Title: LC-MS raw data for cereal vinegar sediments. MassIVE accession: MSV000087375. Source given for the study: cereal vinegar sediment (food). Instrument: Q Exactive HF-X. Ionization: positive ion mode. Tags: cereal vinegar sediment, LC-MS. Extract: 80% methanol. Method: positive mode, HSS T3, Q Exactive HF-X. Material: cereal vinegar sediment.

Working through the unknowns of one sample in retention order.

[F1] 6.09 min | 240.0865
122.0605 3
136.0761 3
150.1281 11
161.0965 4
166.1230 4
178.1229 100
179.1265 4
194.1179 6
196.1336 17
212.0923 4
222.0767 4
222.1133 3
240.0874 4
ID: Best ion formula, uncertain: C11H14NO5+. Another ion of the same compound would help confirm this. Much of the strong signal is not assigned to this ion.

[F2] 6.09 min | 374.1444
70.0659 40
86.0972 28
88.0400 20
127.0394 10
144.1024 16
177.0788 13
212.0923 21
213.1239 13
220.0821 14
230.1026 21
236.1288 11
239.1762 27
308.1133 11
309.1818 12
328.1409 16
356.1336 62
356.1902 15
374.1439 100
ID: Losses from the precursor: CH2O2 to 328.1409, C6H10O5 to 212.0923. Small ions: 144.1024 C7H14NO2+, 127.0394 C6H7O3+, 88.0400 C3H6NO2+, 86.0972 C5H12N+, 70.0659 C4H8N+. Often a marker: 86.0972 (leucine or isoleucine immonium), 70.0659 (proline immonium); isomers are possible.

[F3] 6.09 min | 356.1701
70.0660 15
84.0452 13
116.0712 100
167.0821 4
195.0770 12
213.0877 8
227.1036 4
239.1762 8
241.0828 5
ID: Best ion formula, uncertain: C17H26NO7+. Another ion of the same compound would help confirm this.
Annotated peaks: m/z 116.0712 C5H10NO2+ | m/z 84.0452 C4H6NO+ | m/z 70.0660 C4H8N+

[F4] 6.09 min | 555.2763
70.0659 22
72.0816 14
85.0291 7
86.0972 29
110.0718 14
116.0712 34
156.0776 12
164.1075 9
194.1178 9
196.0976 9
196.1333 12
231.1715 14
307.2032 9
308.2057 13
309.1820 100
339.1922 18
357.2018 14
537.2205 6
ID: Losses from the precursor: C12H20O10 to 231.1715. Small ions: 164.1075 C10H14NO+, 156.0776 C6H10N3O2+, 116.0712 C5H10NO2+, 110.0718 C5H8N3+, 86.0972 C5H12N+, 85.0291 C4H5O2+, 72.0816 C4H10N+, 70.0659 C4H8N+. Often a marker: 86.0972 (leucine or isoleucine immonium), 70.0659 (proline immonium); isomers are possible.

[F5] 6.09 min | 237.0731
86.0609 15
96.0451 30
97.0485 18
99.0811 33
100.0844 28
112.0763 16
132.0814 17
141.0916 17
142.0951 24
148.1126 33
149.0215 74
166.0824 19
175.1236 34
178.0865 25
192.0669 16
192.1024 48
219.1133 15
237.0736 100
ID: Small ions: 141.0916 C8H13O2+, 99.0811 C6H11O+.

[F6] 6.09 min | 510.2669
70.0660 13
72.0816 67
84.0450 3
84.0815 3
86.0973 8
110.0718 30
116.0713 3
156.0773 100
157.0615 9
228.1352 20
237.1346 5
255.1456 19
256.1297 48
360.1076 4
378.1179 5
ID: Ion C22H36N7O7+, likely [M+H]+ of C22H35N7O7; structure open.
Annotated peaks: m/z 256.1297 C11H18N3O4+ | m/z 237.1346 C10H21O6+ | m/z 228.1352 C10H18N3O3+ | m/z 157.0615 C6H9N2O3+ | m/z 156.0773 C6H10N3O2+ | m/z 110.0718 C5H8N3+ | m/z 86.0973 C5H12N+ | m/z 72.0816 C4H10N+ | m/z 70.0660 C4H8N+

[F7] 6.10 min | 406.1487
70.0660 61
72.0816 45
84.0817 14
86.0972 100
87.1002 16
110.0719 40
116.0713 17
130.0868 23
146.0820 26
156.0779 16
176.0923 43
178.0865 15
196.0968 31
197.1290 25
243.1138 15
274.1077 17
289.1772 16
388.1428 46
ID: Losses from the precursor: C5H8O4 to 274.1077. Small ions: 156.0779 C6H10N3O2+, 146.0820 C6H12NO3+, 130.0868 C6H12NO2+, 116.0713 C5H10NO2+, 110.0719 C5H8N3+, 86.0972 C5H12N+, 84.0817 C5H10N+, 72.0816 C4H10N+, 70.0660 C4H8N+. Often a marker: 110.0719 (histidine immonium), 86.0972 (leucine or isoleucine immonium), 70.0660 (proline immonium); isomers are possible.

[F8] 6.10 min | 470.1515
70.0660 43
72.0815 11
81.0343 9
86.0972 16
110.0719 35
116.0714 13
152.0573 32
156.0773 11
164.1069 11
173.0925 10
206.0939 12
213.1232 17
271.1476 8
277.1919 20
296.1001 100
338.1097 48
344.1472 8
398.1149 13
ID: Best ion formula, uncertain: C18H24N5O10+.
Annotated peaks: m/z 344.1472 C14H22N3O7+ | m/z 338.1097 C12H20NO10+ | m/z 296.1001 C11H14N5O5+ | m/z 213.1232 C8H15N5O2+• | m/z 206.0939 C10H12N3O2+ | m/z 173.0925 C7H13N2O3+ | m/z 164.1069 C10H14NO+ | m/z 156.0773 C6H10N3O2+ | m/z 152.0573 C5H6N5O+ | m/z 116.0714 C5H10NO2+ | m/z 110.0719 C5H8N3+ | m/z 86.0972 C5H12N+ | m/z 81.0343 C5H5O+ | m/z 72.0815 C4H10N+ | m/z 70.0660 C4H8N+

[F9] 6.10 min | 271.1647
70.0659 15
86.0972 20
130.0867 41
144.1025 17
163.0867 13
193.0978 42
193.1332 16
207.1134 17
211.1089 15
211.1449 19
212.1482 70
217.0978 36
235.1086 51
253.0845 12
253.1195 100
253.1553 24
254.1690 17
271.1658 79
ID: Best ion formula, uncertain: C13H23N2O4+. This scan alone may not settle the call.

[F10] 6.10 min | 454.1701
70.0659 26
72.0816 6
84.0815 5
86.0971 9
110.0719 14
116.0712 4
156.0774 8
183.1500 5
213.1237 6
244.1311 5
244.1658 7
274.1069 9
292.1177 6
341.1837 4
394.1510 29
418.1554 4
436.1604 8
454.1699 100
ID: Losses from the precursor: C2H4O2 to 394.1510, C6H10O5 to 292.1177. Small ions: 156.0774 C6H10N3O2+, 116.0712 C5H10NO2+, 110.0719 C5H8N3+, 86.0971 C5H12N+, 84.0815 C5H10N+, 72.0816 C4H10N+, 70.0659 C4H8N+. Often a marker: 110.0719 (histidine immonium), 86.0971 (leucine or isoleucine immonium), 84.0815 (lysine or pipecolate immonium); isomers are possible.

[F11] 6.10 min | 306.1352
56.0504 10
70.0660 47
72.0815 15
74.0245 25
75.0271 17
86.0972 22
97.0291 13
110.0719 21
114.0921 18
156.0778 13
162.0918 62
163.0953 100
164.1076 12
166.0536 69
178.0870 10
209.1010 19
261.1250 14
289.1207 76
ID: Small ions: 164.1076 C10H14NO+, 156.0778 C6H10N3O2+, 114.0921 C6H12NO+, 110.0719 C5H8N3+, 97.0291 C5H5O2+, 86.0972 C5H12N+, 74.0245 C2H4NO2+, 72.0815 C4H10N+, 70.0660 C4H8N+. Often a marker: 110.0719 (histidine immonium), 86.0972 (leucine or isoleucine immonium), 70.0660 (proline immonium); isomers are possible.

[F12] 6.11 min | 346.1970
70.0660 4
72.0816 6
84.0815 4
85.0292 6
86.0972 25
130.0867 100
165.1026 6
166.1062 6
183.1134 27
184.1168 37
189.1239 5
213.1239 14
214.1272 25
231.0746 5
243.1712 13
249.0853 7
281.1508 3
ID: Small ions: 165.1026 C9H13N2O+, 130.0867 C6H12NO2+, 86.0972 C5H12N+, 85.0292 C4H5O2+, 72.0816 C4H10N+. Often a marker: 86.0972 (leucine or isoleucine immonium); isomers are possible.

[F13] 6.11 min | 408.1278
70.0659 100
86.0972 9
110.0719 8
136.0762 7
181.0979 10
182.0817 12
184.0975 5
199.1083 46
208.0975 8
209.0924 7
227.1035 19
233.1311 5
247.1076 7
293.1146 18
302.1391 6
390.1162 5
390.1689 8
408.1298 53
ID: Small ions: 136.0762 C8H10NO+, 110.0719 C5H8N3+, 86.0972 C5H12N+, 70.0659 C4H8N+. Often a marker: 70.0659 (proline immonium); isomers are possible. Ranked ion formulas (unconfirmed): C13H23N5O8P+ 0.12.

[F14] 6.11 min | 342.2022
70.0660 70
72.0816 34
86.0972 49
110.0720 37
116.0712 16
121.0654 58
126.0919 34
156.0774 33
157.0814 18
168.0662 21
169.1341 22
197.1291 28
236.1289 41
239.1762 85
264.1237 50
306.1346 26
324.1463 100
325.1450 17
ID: Composition C16H28N3O5+; not identified further. Another ion of the same compound would help confirm this.
Annotated peaks: m/z 264.1237 C14H18NO4+ loss of C2H10N2O | m/z 239.1762 C13H23N2O2+ | m/z 236.1289 C13H18NO3+ | m/z 197.1291 C10H17N2O2+ | m/z 169.1341 C9H17N2O+ | m/z 168.0662 C8H10NO3+ | m/z 156.0774 C6H10N3O2+ | m/z 126.0919 C7H12NO+ | m/z 121.0654 C8H9O+ | m/z 116.0712 C5H10NO2+ | m/z 110.0720 C5H8N3+ | m/z 86.0972 C5H12N+ | m/z 72.0816 C4H10N+ | m/z 70.0660 C4H8N+

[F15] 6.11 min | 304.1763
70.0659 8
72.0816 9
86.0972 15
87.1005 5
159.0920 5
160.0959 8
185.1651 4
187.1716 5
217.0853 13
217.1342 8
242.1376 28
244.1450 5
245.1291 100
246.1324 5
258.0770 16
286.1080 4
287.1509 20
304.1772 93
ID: Best ion formula, uncertain: C15H22N5O2+.
Annotated peaks: m/z 304.1772 C15H22N5O2+ (precursor) | m/z 287.1509 C15H19N4O2+ loss of NH3 | m/z 245.1291 C14H17N2O2+ loss of CH5N3 | m/z 217.1342 C13H17N2O+ loss of C2H5N3O | m/z 217.0853 C11H11N3O2+• | m/z 159.0920 C10H11N2+ | m/z 86.0972 C5H12N+ | m/z 72.0816 C4H10N+ | m/z 70.0659 C4H8N+

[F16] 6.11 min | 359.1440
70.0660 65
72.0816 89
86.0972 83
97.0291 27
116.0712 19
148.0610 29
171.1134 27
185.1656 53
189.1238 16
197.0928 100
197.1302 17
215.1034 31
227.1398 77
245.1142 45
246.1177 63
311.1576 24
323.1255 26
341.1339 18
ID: Losses from the precursor: 2 H2O to 323.1255, C6H10O5 to 197.0928. Ranked ion formulas (unconfirmed): C15H23N2O8+ 0.71. If right, neutral C15H22N2O8, [M+H]+. Assuming C15H23N2O8+: assigned ions: 323.1255 C15H19N2O6+, 245.1142 C10H17N2O5+, 227.1398 C11H19N2O3+, 215.1034 C9H15N2O4+, 197.1302 C10H17N2O2+, 197.0928 C9H13N2O3+, 189.1238 C8H17N2O3+, 171.1134 C8H15N2O2+, 148.0610 C5H10NO4+, 116.0712 C5H10NO2+, 97.0291 C5H5O2+, 86.0972 C5H12N+, 72.0816 C4H10N+, 70.0660 C4H8N+.

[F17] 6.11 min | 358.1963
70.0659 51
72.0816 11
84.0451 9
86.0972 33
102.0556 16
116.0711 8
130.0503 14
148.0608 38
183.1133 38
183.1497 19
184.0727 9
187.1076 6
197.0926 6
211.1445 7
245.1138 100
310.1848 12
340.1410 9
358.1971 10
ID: [M+H]+ of C16H27N3O6; a weak lead is Ile-Pro-Glu, CCC(C)C(N)C(=O)N1CCCC1C(=O)NC(CCC(=O)O)C(=O)O or something close to it.
Annotated peaks: m/z 358.1971 C16H28N3O6+ (precursor) | m/z 245.1138 C10H17N2O5+ | m/z 211.1445 C11H19N2O2+ | m/z 197.0926 C9H13N2O3+ | m/z 187.1076 C8H15N2O3+ | m/z 184.0727 C7H10N3O3+ | m/z 183.1497 C10H19N2O+ | m/z 183.1133 C9H15N2O2+ | m/z 148.0608 C5H10NO4+ | m/z 130.0503 C5H8NO3+ | m/z 116.0711 C5H10NO2+ | m/z 102.0556 C4H8NO2+ | m/z 86.0972 C5H12N+ | m/z 84.0451 C4H6NO+ | m/z 72.0816 C4H10N+ | m/z 70.0659 C4H8N+

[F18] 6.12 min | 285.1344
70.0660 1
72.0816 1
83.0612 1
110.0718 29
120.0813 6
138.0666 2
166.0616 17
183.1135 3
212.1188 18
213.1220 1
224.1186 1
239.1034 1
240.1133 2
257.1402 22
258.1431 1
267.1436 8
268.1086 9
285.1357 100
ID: [M+H]+ of C15H16N4O2; a weak lead is CYCLO(-HIS-PHE), O=C1NC(Cc2cnc[nH]2)C(=O)NC1Cc1ccccc1 or something close to it.
Possible structures (probability): CYCLO(-HIS-PHE), O=C1NC(Cc2cnc[nH]2)C(=O)NC1Cc1ccccc1 as [M+H]+ (0.63) | Phe-his, NC(Cc1ccccc1)C(=O)NC(Cc1cnc[nH]1)C(=O)O as [M+H-H2O]+ (0.07) | something else (0.30)
Annotated peaks: m/z 285.1357 C15H17N4O2+ (precursor) | m/z 268.1086 C15H14N3O2+ loss of NH3 | m/z 257.1402 C14H17N4O+ loss of CO | m/z 240.1133 C14H14N3O+ loss of CH3NO | m/z 212.1188 C13H14N3+ loss of C2H3NO2 | m/z 166.0616 C7H8N3O2+ | m/z 138.0666 C6H8N3O+ | m/z 120.0813 C8H10N+ | m/z 110.0718 C5H8N3+ | m/z 72.0816 C4H10N+ | m/z 70.0660 C4H8N+

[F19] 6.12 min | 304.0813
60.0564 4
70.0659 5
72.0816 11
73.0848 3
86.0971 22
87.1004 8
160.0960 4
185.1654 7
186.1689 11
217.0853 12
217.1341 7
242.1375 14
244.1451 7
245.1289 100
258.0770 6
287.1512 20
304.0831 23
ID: Small ions: 86.0971 C5H12N+, 72.0816 C4H10N+. Often a marker: 86.0971 (leucine or isoleucine immonium); isomers are possible.

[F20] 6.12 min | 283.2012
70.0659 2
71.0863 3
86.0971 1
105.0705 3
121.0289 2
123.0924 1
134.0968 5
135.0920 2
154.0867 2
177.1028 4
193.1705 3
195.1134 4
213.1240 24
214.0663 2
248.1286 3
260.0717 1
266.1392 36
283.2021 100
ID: Best ion formula, uncertain: C15H27N2O3+. This spectrum alone may not be enough to confirm it.

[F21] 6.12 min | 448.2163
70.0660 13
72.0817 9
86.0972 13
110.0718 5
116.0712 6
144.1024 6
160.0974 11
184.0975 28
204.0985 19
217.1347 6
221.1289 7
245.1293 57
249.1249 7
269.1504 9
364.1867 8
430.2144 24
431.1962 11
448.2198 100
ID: Small ions: 160.0974 C7H14NO3+, 144.1024 C7H14NO2+, 116.0712 C5H10NO2+, 110.0718 C5H8N3+, 86.0972 C5H12N+, 72.0817 C4H10N+, 70.0660 C4H8N+. Often a marker: 86.0972 (leucine or isoleucine immonium), 70.0660 (proline immonium); isomers are possible.

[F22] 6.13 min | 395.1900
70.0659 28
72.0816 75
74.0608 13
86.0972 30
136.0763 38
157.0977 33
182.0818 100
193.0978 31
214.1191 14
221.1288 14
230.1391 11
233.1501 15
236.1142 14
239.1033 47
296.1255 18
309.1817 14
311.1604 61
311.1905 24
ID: Small ions: 157.0977 C7H13N2O2+, 136.0763 C8H10NO+, 86.0972 C5H12N+, 74.0608 C3H8NO+, 72.0816 C4H10N+, 70.0659 C4H8N+. Often a marker: 136.0763 (tyrosine immonium), 86.0972 (leucine or isoleucine immonium), 70.0659 (proline immonium); isomers are possible.

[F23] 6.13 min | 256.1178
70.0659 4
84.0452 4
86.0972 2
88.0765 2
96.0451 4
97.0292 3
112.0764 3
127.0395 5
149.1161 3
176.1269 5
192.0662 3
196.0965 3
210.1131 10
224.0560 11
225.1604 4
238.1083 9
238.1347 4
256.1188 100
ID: Ion C12H18NO5+, likely [M+H]+ of C12H17NO5; structure open.
Possible structures for C12H17NO5 [M+H]+ (probability): Rubrobramide, CC(C)CC12NC(=O)C3(O)C(=O)CC(C)(OC13)O2 (0.29) | CCC(C)C12NC(=O)C3(O)C(=O)CC(C)(OC31)O2 (0.09) | CC1=CC(=O)C2(O1)C(=O)NC(O)(CC(C)C)C2O (0.07) | something else (0.55)
Annotated peaks: m/z 256.1188 C12H18NO5+ (precursor) | m/z 238.1083 C12H16NO4+ loss of H2O | m/z 210.1131 C11H16NO3+ loss of CH2O2 | m/z 192.0662 C10H10NO3+ loss of C2H8O2 | m/z 127.0395 C6H7O3+ | m/z 112.0764 C6H10NO+ | m/z 97.0292 C5H5O2+ | m/z 96.0451 C5H6NO+ | m/z 88.0765 C4H10NO+ | m/z 86.0972 C5H12N+ | m/z 84.0452 C4H6NO+ | m/z 70.0659 C4H8N+

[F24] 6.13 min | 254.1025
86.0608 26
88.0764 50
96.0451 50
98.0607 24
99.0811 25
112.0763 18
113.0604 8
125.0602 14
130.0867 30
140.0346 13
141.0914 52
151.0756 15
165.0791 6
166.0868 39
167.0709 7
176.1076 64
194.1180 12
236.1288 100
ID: Ion C12H16NO5+, likely [M+H]+ of C12H15NO5; structure open.
Annotated peaks: m/z 176.1076 C11H14NO+ loss of CH2O4 | m/z 167.0709 C9H11O3+ loss of C3H5NO2 | m/z 166.0868 C9H12NO2+ loss of C3H4O3 | m/z 151.0756 C9H11O2+ | m/z 141.0914 C8H13O2+ | m/z 140.0346 C6H6NO3+ | m/z 130.0867 C6H12NO2+ | m/z 125.0602 C7H9O2+ | m/z 113.0604 C6H9O2+ | m/z 112.0763 C6H10NO+ | m/z 99.0811 C6H11O+ | m/z 98.0607 C5H8NO+ | m/z 96.0451 C5H6NO+ | m/z 88.0764 C4H10NO+ | m/z 86.0608 C4H8NO+

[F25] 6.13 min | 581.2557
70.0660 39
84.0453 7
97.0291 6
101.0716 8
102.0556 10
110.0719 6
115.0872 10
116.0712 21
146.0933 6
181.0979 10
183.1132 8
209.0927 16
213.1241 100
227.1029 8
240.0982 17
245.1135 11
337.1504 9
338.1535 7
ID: Small ions: 146.0933 C5H12N3O2+, 116.0712 C5H10NO2+, 115.0872 C5H11N2O+, 110.0719 C5H8N3+, 102.0556 C4H8NO2+, 101.0716 C4H9N2O+, 97.0291 C5H5O2+, 84.0453 C4H6NO+, 70.0660 C4H8N+. Often a marker: 70.0660 (proline immonium); isomers are possible.
